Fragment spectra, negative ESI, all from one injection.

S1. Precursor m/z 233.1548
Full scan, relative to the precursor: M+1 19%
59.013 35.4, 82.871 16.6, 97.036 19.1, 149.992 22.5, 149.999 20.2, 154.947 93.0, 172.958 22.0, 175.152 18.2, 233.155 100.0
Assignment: Tentative composition C15H21O2-. This scan alone may not settle the call. Some main peaks are unassigned, so the spectrum may be mixed. Observed at 10.8 min. CE 35.

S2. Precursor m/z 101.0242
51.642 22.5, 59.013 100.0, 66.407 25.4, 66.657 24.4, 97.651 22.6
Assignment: Ion formula C4H5O3-; adduct and structure open. This scan alone may not settle the call. Confidence 0.98. Observed at 10.8 min. CE 35.

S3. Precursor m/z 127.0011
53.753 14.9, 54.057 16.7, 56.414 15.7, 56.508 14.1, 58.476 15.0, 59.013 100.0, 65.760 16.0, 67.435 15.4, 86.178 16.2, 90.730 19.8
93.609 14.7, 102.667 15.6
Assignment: Tentative composition C3H4NaO4-. This ion alone may not settle the call. Some main peaks are unassigned, so the spectrum may be mixed. Observed at 10.8 min. CE 35.

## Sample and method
Species: Vibrio cholerae
Mass spectrometer: Thermo Fusion Orbitrap
Study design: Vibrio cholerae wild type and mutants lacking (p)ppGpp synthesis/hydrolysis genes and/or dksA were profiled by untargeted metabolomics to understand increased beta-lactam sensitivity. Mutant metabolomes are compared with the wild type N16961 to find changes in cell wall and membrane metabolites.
Run details: material: bacterial cells; method: hilic neg; strain: N16961 background
Data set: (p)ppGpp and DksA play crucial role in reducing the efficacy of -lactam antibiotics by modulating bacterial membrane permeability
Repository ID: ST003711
